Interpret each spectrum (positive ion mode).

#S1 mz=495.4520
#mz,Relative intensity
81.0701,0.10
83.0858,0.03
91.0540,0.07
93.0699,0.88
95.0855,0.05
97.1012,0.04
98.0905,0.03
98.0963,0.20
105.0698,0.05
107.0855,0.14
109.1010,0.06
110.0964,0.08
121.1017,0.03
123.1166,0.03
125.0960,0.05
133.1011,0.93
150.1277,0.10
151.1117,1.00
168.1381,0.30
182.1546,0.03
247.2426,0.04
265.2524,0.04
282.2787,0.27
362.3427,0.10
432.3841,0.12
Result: Tentative composition C30H59N2O3+. This ion alone may not settle the call. RT 707 s.
Assigned peaks: 432.3841 C28H50NO2+; 362.3427 C24H44NO+; 282.2787 C18H36NO+; 247.2426 C18H31+; 168.1381 C10H18NO+; 151.1117 C10H15O+; 150.1277 C10H16N+; 133.1011 C10H13+; 125.0960 C8H13O+; 110.0964 C7H12N+; 109.1010 C8H13+; 107.0855 C8H11+; 105.0698 C8H9+; 98.0963 C6H12N+; 97.1012 C7H13+; 95.0855 C7H11+; 93.0699 C7H9+; 91.0540 C7H7+; 81.0701 C6H9+

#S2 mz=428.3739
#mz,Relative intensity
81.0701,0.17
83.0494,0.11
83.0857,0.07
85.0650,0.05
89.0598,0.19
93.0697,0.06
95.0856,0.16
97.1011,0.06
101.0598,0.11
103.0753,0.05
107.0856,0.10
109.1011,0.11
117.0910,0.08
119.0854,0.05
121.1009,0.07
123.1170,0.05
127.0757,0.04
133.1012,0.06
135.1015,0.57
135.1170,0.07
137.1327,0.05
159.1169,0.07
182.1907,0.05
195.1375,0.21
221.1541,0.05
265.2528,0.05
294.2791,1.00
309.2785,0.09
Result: Tentative composition C25H50NO4+. This scan alone may not settle the call. RT 691 s.
Assigned peaks: 309.2785 C20H37O2+; 294.2791 C19H36NO+; 265.2528 C18H33O+; 221.1541 C14H21O2+; 195.1375 C12H19O2+; 182.1907 C12H24N+; 159.1169 C12H15+; 137.1327 C10H17+; 135.1170 C10H15+; 135.1015 C6H15O3+; 133.1012 C10H13+; 127.0757 C7H11O2+; 123.1170 C9H15+; 121.1009 C9H13+; 119.0854 C9H11+; 117.0910 C6H13O2+; 109.1011 C8H13+; 107.0856 C8H11+; 103.0753 C5H11O2+; 101.0598 C5H9O2+; 97.1011 C7H13+; 95.0856 C7H11+; 93.0697 C7H9+; 85.0650 C5H9O+; 83.0857 C6H11+; 83.0494 C5H7O+; 81.0701 C6H9+

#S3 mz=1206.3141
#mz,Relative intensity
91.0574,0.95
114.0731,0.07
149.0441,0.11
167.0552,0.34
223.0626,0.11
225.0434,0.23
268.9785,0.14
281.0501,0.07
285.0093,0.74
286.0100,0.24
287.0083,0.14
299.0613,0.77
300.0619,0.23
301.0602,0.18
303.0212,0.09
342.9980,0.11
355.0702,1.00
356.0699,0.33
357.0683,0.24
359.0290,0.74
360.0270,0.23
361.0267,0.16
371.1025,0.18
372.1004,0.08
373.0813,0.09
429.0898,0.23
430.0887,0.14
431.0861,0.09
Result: Likely siloxane background ion. RT 730 s.

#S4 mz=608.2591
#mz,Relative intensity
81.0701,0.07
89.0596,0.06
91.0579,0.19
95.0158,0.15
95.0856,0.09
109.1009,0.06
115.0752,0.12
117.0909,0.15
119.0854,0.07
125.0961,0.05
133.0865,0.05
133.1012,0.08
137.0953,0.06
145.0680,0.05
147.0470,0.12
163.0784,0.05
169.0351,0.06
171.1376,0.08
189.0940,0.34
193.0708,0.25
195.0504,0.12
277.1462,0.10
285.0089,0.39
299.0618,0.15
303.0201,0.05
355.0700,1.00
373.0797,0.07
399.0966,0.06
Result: Likely siloxane background ion. RT 680 s.

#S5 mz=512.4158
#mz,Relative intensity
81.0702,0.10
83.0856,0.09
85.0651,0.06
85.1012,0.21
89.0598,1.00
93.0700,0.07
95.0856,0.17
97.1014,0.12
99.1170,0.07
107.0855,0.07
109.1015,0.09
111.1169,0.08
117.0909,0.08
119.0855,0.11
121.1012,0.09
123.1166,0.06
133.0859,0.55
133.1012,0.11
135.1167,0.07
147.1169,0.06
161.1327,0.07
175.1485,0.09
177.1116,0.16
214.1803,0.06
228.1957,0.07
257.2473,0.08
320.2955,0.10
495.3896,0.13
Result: Tentative composition C26H58NO8+. RT 696 s.
Chance of each structure for C26H54O8 [M+NH4]+: Dodecylheptaglycol, CCCCCCCCCCCCOCCOCCOCCOCCOCCOCCOCCO (0.20); something else (0.80)
Assigned peaks: 495.3896 C26H55O8+; 257.2473 C16H33O2+; 228.1957 C13H26NO2+; 214.1803 C12H24NO2+; 177.1116 C8H17O4+; 175.1485 C13H19+; 161.1327 C12H17+; 147.1169 C11H15+; 135.1167 C10H15+; 133.1012 C10H13+; 133.0859 C6H13O3+; 123.1166 C9H15+; 121.1012 C9H13+; 119.0855 C9H11+; 117.0909 C6H13O2+; 111.1169 C8H15+; 109.1015 C8H13+; 107.0855 C8H11+; 99.1170 C7H15+; 97.1014 C7H13+; 95.0856 C7H11+; 93.0700 C7H9+; 89.0598 C4H9O2+; 85.1012 C6H13+; 85.0651 C5H9O+; 83.0856 C6H11+; 81.0702 C6H9+

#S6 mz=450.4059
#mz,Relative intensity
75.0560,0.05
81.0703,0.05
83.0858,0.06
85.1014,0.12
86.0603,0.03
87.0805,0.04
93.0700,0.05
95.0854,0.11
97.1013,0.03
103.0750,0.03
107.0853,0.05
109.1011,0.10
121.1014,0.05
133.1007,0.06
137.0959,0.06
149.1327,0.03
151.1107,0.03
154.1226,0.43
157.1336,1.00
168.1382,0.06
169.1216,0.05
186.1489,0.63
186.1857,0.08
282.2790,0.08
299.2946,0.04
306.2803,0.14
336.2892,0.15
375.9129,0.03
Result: Ranked ion formulas (unconfirmed): C27H52N3O2+ (score 0.52, explains 92%). The first would be C27H51N3O2 as [M+H]+. Assuming C27H52N3O2+: peaks explained: 336.2892 C21H38NO2+, 299.2946 C19H39O2+, 282.2790 C18H36NO+, 186.1857 C11H24NO+, 186.1489 C10H20NO2+, 169.1216 C10H17O2+, 168.1382 C10H18NO+, 157.1336 C8H17N2O+, 154.1226 C9H16NO+, 137.0959 C9H13O+, 133.1007 C10H13+, 121.1014 C9H13+, 109.1011 C8H13+, 107.0853 C8H11+, 95.0854 C7H11+, 93.0700 C7H9+, 87.0805 C5H11O+, 85.1014 C6H13+, 83.0858 C6H11+, 81.0703 C6H9+, 75.0560 C2H7N2O+. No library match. RT 729 s.

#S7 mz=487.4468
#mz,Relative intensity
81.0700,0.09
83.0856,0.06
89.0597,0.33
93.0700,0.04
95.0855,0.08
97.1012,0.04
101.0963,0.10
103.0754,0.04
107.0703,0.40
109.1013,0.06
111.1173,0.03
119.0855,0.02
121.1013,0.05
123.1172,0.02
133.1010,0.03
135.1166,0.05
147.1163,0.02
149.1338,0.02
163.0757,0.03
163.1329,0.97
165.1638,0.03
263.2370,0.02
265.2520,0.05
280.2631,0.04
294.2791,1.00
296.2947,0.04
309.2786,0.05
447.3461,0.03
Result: Small ions: 163.1329 C8H19O3+, 109.1013 C8H13+, 107.0703 C4H11O3+, 101.0963 C6H13O+, 95.0855 C7H11+, 89.0597 C4H9O2+, 83.0856 C6H11+, 81.0700 C6H9+. Often a marker: 89.0597 (polyethylene glycol unit); isomers are possible. Ranked ion formulas (unconfirmed): C28H59N2O4+ (score 0.40, explains 79%). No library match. RT 716 s.

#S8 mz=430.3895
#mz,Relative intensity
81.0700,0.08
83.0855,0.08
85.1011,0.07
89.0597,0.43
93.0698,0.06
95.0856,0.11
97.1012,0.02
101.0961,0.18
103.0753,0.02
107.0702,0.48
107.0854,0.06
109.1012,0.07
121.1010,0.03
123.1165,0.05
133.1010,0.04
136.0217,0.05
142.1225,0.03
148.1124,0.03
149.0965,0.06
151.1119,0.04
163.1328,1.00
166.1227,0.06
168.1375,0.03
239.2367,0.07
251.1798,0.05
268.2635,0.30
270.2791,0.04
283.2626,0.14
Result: Tentative composition C25H52NO4+. RT 712 s.
Assigned peaks: 283.2626 C18H35O2+; 268.2635 C17H34NO+; 239.2367 C16H31O+; 166.1227 C10H16NO+; 163.1328 C8H19O3+; 149.0965 C10H13O+; 133.1010 C10H13+; 123.1165 C9H15+; 109.1012 C8H13+; 107.0854 C8H11+; 107.0702 C4H11O3+; 101.0961 C6H13O+; 95.0856 C7H11+; 93.0698 C7H9+; 85.1011 C6H13+; 83.0855 C6H11+; 81.0700 C6H9+

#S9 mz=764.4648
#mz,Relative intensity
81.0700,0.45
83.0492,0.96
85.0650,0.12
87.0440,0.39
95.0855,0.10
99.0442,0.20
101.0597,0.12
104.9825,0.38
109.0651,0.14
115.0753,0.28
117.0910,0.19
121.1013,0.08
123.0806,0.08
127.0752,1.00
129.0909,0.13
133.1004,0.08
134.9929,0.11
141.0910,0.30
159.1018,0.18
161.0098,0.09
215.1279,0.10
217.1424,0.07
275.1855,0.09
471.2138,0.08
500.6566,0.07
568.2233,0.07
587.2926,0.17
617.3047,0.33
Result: Small ions: 159.1018 C8H15O3+, 141.0910 C8H13O2+, 129.0909 C7H13O2+, 127.0752 C7H11O2+, 123.0806 C8H11O+, 121.1013 C9H13+, 117.0910 C6H13O2+, 115.0753 C6H11O2+, 109.0651 C7H9O+, 101.0597 C5H9O2+, 99.0442 C5H7O2+, 95.0855 C7H11+, 87.0440 C4H7O2+, 85.0650 C5H9O+, 83.0492 C5H7O+, 81.0700 C6H9+. No confident formula. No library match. RT 664 s.

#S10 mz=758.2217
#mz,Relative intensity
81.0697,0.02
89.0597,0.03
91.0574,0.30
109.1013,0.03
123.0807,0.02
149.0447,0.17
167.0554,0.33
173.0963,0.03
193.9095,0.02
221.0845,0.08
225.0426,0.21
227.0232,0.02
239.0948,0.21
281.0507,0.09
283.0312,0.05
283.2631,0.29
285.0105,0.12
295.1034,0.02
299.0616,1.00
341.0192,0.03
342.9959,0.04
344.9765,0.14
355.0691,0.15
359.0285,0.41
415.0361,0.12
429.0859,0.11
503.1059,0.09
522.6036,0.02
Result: Likely siloxane background ion. RT 683 s.

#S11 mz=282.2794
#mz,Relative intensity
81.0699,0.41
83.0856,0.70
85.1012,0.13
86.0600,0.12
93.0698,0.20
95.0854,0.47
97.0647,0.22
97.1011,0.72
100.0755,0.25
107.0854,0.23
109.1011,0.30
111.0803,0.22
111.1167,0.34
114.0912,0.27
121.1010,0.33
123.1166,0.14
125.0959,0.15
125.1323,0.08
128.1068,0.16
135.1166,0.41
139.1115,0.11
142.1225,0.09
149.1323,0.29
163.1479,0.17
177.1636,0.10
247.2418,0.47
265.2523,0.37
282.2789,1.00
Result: A weak lead: FA 18:1 amide, C18H35NO, [M+H]+. RT 674 s.
Assigned peaks: 282.2789 C18H36NO+ precursor; 265.2523 C18H33O+; 247.2418 C18H31+; 149.1323 C11H17+; 142.1225 C8H16NO+; 139.1115 C9H15O+; 135.1166 C10H15+; 128.1068 C7H14NO+; 125.1323 C9H17+; 125.0959 C8H13O+; 123.1166 C9H15+; 121.1010 C9H13+; 114.0912 C6H12NO+; 111.1167 C8H15+; 111.0803 C7H11O+; 109.1011 C8H13+; 107.0854 C8H11+; 100.0755 C5H10NO+; 97.1011 C7H13+; 97.0647 C6H9O+; 95.0854 C7H11+; 93.0698 C7H9+; 86.0600 C4H8NO+; 85.1012 C6H13+; 83.0856 C6H11+; 81.0699 C6H9+

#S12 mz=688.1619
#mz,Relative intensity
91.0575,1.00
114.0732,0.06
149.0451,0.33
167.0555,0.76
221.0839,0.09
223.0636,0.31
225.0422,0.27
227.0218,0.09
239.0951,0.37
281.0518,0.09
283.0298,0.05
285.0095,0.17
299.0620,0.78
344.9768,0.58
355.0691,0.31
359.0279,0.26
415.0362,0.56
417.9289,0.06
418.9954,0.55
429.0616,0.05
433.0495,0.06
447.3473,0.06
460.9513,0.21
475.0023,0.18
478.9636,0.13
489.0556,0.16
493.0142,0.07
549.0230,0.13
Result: Likely siloxane background ion. RT 723 s.

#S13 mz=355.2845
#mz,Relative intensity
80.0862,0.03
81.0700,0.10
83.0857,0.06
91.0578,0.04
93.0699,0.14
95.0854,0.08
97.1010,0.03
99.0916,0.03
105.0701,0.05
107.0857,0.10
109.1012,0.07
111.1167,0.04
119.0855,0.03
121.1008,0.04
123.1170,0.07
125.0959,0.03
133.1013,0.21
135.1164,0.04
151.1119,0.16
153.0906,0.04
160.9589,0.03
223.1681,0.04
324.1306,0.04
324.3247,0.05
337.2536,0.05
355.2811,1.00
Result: Ranked ion formulas (unconfirmed): C21H39O4+ (score 0.80, explains 80%). The first would be C21H38O4 as [M+H]+. Assuming C21H39O4+: peaks explained: 153.0906 C9H13O2+, 151.1119 C10H15O+, 135.1164 C10H15+, 133.1013 C10H13+, 125.0959 C8H13O+, 123.1170 C9H15+, 121.1008 C9H13+, 119.0855 C9H11+, 111.1167 C8H15+, 109.1012 C8H13+, 107.0857 C8H11+, 105.0701 C8H9+, 97.1010 C7H13+, 95.0854 C7H11+, 93.0699 C7H9+, 83.0857 C6H11+, 81.0700 C6H9+. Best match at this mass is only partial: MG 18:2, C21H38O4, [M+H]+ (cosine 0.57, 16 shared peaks). RT 666 s.

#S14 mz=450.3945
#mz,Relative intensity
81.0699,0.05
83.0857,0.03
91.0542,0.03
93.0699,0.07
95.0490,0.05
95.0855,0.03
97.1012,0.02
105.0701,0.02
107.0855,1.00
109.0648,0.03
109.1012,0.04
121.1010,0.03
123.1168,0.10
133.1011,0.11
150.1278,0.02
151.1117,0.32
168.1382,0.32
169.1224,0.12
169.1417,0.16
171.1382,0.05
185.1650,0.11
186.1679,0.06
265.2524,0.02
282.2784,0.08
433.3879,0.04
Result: Tentative composition C28H52NO3+. RT 685 s.
Assigned peaks: 282.2784 C18H36NO+; 171.1382 C10H19O2+; 169.1224 C10H17O2+; 168.1382 C10H18NO+; 151.1117 C10H15O+; 133.1011 C10H13+; 123.1168 C9H15+; 107.0855 C8H11+; 95.0490 C6H7O+; 93.0699 C7H9+; 81.0699 C6H9+

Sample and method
Source given for the study: environmental samples
Mass spectrometer: Q Exactive
Preparation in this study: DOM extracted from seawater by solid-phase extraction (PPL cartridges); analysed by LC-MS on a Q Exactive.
Setting: coral reef
Method: Q Exactive LC-MS
Extract: solid-phase extraction (PPL)
Material: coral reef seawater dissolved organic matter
Title: DOM - Curacao Coral Reef
